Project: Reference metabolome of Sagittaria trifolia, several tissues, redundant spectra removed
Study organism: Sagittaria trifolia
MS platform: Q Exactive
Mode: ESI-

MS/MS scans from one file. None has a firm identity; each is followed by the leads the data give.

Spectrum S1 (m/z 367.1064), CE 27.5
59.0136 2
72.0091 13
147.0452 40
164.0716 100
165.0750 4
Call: Ranked ion formulas (unconfirmed): C16H20N2O6P-, score 0.72. Top candidate: [M-H]- of C16H21N2O6P. If C16H20N2O6P-: fragments: 164.0716 C9H10NO2-, 147.0452 C9H7O2-, 72.0091 C2H2NO2-.

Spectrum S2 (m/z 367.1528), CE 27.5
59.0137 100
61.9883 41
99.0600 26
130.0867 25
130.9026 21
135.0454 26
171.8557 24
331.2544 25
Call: Fragments with one fitting formula: 59.0137 C2H3O2-.

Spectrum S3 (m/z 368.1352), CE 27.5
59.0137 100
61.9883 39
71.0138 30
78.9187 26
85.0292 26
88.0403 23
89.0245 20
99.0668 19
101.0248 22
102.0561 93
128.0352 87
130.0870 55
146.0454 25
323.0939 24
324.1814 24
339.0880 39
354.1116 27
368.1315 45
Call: Best ion formula, uncertain: C17H22NO8-. (p = 0.85).
Peak formulas, by exact mass: m/z 59.0137 C2H3O2-; m/z 71.0138 C3H3O2-; m/z 85.0292 C4H5O2-; m/z 88.0403 C3H6NO2-; m/z 89.0245 C3H5O3-; m/z 101.0248 C4H5O3-; m/z 102.0561 C4H8NO2-; m/z 128.0352 C5H6NO3-; m/z 130.0870 C6H12NO2-; m/z 146.0454 C5H8NO4-; m/z 368.1315 C17H22NO8- (precursor)

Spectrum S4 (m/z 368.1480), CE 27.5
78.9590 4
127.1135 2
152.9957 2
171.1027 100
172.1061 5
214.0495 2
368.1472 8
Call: Tentatively the lipid LPE 9:1;O (C14H28NO8P, [M-H]-). (p = 0.54).
Peak formulas, by exact mass: m/z 78.9590 O3P-; m/z 171.1027 C9H15O3- (C5H12NO5P lost); m/z 368.1472 C14H27NO8P- (precursor)

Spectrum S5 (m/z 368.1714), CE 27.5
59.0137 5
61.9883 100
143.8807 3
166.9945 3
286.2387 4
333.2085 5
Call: Best ion formula, uncertain: C18H26NO7-. (p = 0.82).
Peak formulas, by exact mass: m/z 59.0137 C2H3O2-

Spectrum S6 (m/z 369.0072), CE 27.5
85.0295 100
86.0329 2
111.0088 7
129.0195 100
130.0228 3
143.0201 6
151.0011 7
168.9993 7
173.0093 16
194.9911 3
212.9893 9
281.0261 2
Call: Fragments with one fitting formula: 173.0093 C6H5O6-, 129.0195 C5H5O4-, 111.0088 C5H3O3-, 85.0295 C4H5O2-.

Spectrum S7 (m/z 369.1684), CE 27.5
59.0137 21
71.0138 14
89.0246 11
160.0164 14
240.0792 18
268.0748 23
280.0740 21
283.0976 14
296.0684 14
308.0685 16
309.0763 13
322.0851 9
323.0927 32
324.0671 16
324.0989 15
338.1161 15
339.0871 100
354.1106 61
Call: Fragments with one fitting formula: 89.0246 C3H5O3-, 71.0138 C3H3O2-, 59.0137 C2H3O2-.

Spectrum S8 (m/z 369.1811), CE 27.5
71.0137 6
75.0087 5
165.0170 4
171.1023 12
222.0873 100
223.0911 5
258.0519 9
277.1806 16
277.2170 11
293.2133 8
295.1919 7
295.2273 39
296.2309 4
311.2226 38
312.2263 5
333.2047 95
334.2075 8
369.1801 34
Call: Mass differences fit HCl to 333.2047. Fragments with one fitting formula: 75.0087 C2H3O3-, 71.0137 C3H3O2-.

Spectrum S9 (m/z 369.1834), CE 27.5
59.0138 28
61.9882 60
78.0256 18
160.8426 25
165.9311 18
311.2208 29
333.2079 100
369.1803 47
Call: Best ion formula, uncertain: C20H30ClO4-.

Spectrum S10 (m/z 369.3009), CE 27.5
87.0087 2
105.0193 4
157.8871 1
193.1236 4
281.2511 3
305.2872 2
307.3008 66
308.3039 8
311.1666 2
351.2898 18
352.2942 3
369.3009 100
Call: Likely Docosanedioate, O=C(O)CCCCCCCCCCCCCCCCCCCCC(=O)O or a close isomer (C22H42O4, [M-H]-). Likely class: Fatty Acyls. (p = 0.74).
Peak formulas, by exact mass: m/z 105.0193 C3H5O4-; m/z 193.1236 C12H17O2- (C10H24O2 lost); m/z 307.3008 C21H39O- (CH2O3 lost); m/z 369.3009 C22H41O4- (precursor)
Chance of each structure for C22H42O4 [M-H]-: Docosanedioate, O=C(O)CCCCCCCCCCCCCCCCCCCCC(=O)O (0.74); something else (0.26)

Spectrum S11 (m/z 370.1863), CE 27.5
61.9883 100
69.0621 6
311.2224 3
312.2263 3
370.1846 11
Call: Ranked ion formulas (unconfirmed): C18H28NO7-, score 0.38.

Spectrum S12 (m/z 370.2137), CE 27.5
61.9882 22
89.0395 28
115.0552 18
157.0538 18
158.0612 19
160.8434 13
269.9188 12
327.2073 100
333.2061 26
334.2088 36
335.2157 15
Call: Best ion formula, uncertain: C21H28N3O3-. (p = 0.63).
Peak formulas, by exact mass: m/z 89.0395 C7H5-; m/z 115.0552 C9H7-; m/z 157.0538 C10H7NO-•; m/z 158.0612 C10H8NO-; m/z 327.2073 C20H27N2O2- (HNCO lost)

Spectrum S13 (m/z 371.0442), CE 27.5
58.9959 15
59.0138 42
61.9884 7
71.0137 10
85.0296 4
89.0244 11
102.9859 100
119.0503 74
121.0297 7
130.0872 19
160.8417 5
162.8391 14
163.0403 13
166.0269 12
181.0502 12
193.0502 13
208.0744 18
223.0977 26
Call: Ranked ion formulas (unconfirmed): C15H15O9S-, score 0.62. Top candidate: [M-H]- of C15H16O9S. If C15H15O9S-: fragments: 223.0977 C12H15O4-, 193.0502 C10H9O4-, 181.0502 C9H9O4-, 163.0403 C9H7O3-, 121.0297 C7H5O2-, 119.0503 C8H7O-, 102.9859 C3H3O2S-, 89.0244 C3H5O3-, 71.0137 C3H3O2-, 59.0138 C2H3O2-, 58.9959 C2H3S-.

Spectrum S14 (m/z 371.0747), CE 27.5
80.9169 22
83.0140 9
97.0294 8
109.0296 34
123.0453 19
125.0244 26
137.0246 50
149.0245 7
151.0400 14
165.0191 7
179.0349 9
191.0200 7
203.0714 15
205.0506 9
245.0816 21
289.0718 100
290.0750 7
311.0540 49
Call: Mass differences fit C2H4O2 to 311.0540. Fragments with one fitting formula: 165.0191 C8H5O4-, 125.0244 C6H5O3-, 123.0453 C7H7O2-, 109.0296 C6H5O2-, 97.0294 C5H5O2-, 83.0140 C4H3O2-.

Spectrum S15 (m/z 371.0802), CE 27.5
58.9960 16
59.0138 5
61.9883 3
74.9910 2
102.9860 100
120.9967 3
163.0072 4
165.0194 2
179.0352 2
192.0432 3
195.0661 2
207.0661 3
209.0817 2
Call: Fragments with one fitting formula: 59.0138 C2H3O2-. Ranked ion formulas (unconfirmed): C16H19O8S-, score 0.43.

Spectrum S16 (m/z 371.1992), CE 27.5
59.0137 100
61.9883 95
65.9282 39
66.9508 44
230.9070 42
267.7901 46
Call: Best ion formula, uncertain: C20H32ClO4-. Much of the strong signal is not assigned to this ion.

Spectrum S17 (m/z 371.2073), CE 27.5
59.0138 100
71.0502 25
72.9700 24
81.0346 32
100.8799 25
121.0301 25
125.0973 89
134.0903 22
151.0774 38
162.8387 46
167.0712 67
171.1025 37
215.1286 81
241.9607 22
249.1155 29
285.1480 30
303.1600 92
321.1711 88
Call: Best ion formula, uncertain: C19H31O7-. (p = 0.89).
Peak formulas, by exact mass: m/z 59.0138 C2H3O2-; m/z 71.0502 C4H7O-; m/z 81.0346 C5H5O-; m/z 121.0301 C7H5O2-; m/z 125.0973 C8H13O-; m/z 151.0774 C9H11O2-; m/z 167.0712 C9H11O3-; m/z 171.1025 C9H15O3-; m/z 215.1286 C11H19O4- (C8H12O3 lost); m/z 303.1600 C18H23O4- (CH8O3 lost); m/z 321.1711 C18H25O5- (CH6O2 lost)

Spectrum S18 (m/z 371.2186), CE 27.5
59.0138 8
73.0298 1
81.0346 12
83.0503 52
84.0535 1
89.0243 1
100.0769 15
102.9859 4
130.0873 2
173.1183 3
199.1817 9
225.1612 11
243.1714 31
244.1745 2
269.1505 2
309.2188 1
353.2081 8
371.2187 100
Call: [M-H]- of C18H32N2O6, probably O=C(O)CCCCC(=O)NCCCCCCNC(=O)CCCCC(=O)O. (p = 0.77).
Peak formulas, by exact mass: m/z 59.0138 C2H3O2- acetate or sugar cross-ring ion; m/z 81.0346 C5H5O-; m/z 83.0503 C5H7O-; m/z 100.0769 C5H10NO-; m/z 173.1183 C9H17O3- (C9H14N2O3 lost); m/z 199.1817 C11H23N2O- (C7H8O5 lost); m/z 225.1612 C12H21N2O2- (C6H10O4 lost); m/z 243.1714 C12H23N2O3- from *NCCCCCCNC(=O)CCCCC(=O)O; m/z 353.2081 C18H29N2O5- (H2O lost); m/z 371.2187 C18H31N2O6- (precursor)
Chance of each structure for C18H32N2O6 [M-H]-: O=C(O)CCCCC(=O)NCCCCCCNC(=O)CCCCC(=O)O (0.77); something else (0.23)

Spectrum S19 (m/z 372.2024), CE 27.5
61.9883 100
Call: Ranked ion formulas (unconfirmed): C18H30NO7-, score 0.81.

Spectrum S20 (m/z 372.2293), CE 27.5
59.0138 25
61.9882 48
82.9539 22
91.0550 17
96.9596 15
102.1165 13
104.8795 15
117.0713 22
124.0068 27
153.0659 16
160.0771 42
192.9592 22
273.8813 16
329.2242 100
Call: Best ion formula, uncertain: C21H30N3O3-. (p = 0.72).
Peak formulas, by exact mass: m/z 59.0138 C2H3O2-; m/z 91.0550 C7H7-; m/z 117.0713 C9H9-; m/z 160.0771 C10H10NO-; m/z 329.2242 C20H29N2O2- (HNCO lost)

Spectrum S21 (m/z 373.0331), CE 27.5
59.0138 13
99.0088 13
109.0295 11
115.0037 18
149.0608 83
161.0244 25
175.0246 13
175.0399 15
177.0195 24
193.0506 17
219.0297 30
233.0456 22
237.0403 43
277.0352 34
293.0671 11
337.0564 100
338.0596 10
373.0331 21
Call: Ion C15H14ClO9-, likely [M+Cl]- of C15H14O9; structure open. (p = 0.80).
Peak formulas, by exact mass: m/z 59.0138 C2H3O2-; m/z 99.0088 C4H3O3-; m/z 109.0295 C6H5O2-; m/z 115.0037 C4H3O4-; m/z 149.0608 C9H9O2-; m/z 161.0244 C9H5O3-; m/z 175.0246 C6H7O6- (C9H7ClO3 lost); m/z 175.0399 C10H7O3- (C5H7ClO6 lost); m/z 177.0195 C9H5O4- (C6H9ClO5 lost); m/z 193.0506 C10H9O4- (C5H5ClO5 lost); m/z 219.0297 C11H7O5- (C4H7ClO4 lost); m/z 233.0456 C12H9O5- (C3H5ClO4 lost); m/z 237.0403 C11H9O6- (C4H5ClO3 lost); m/z 277.0352 C13H9O7- (C2H5ClO2 lost); m/z 293.0671 C14H13O7- (CHClO2 lost); m/z 337.0564 C15H13O9- (HCl lost); m/z 373.0331 C15H14ClO9- (precursor)
Chance of each structure for C15H14O9 [M+Cl]-: O=C1CC(c2ccc(O)c(O)c2)C2(O1)C(=O)OC1C(O)COC12O (in silico) (0.07); O=C1CC(c2cc(O)cc(O)c2)C2(O1)C(=O)OC1C(O)COC12O (0.06); O=C1CC(c2ccc(O)c(O)c2)C2(O1)C(=O)OC(C(O)CO)C2=O (in silico) (0.04); something else (0.83)

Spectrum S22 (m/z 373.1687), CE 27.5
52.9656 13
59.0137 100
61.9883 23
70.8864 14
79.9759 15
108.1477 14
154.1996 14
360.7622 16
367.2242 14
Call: Best ion formula, uncertain: C21H26ClN2O2-. Much of the strong signal is not assigned to this ion.

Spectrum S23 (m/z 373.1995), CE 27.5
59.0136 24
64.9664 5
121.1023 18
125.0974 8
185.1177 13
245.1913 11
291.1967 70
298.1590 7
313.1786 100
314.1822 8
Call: Mass differences fit C2H4O2 to 313.1786. Fragments with one fitting formula: 125.0974 C8H13O-, 121.1023 C9H13-, 59.0136 C2H3O2-.

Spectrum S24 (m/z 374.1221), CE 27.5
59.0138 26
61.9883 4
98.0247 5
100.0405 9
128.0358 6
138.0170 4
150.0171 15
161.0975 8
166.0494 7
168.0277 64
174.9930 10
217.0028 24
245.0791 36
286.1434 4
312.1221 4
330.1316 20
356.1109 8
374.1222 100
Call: Mass differences fit H2O to 356.1109, CO2 to 330.1316, C5H7NO3 to 245.0791. Fragments with one fitting formula: 128.0358 C5H6NO3-, 100.0405 C4H6NO2-, 98.0247 C4H4NO2-, 59.0138 C2H3O2-.

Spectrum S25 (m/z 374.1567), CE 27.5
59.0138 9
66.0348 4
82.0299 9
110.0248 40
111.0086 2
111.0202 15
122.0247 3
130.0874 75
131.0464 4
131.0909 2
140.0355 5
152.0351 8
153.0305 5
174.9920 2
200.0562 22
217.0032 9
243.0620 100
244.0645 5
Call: Best ion formula, uncertain: C15H24N3O8-. (p = 0.51).
Peak formulas, by exact mass: m/z 59.0138 C2H3O2-; m/z 82.0299 C4H4NO-; m/z 110.0248 C5H4NO2-; m/z 111.0202 C4H3N2O2-; m/z 130.0874 C6H12NO2-; m/z 140.0355 C6H6NO3-; m/z 152.0351 C7H6NO3-; m/z 153.0305 C6H5N2O3-; m/z 200.0562 C8H10NO5- (C7H14N2O3 lost); m/z 243.0620 C9H11N2O6- (C6H13NO2 lost)
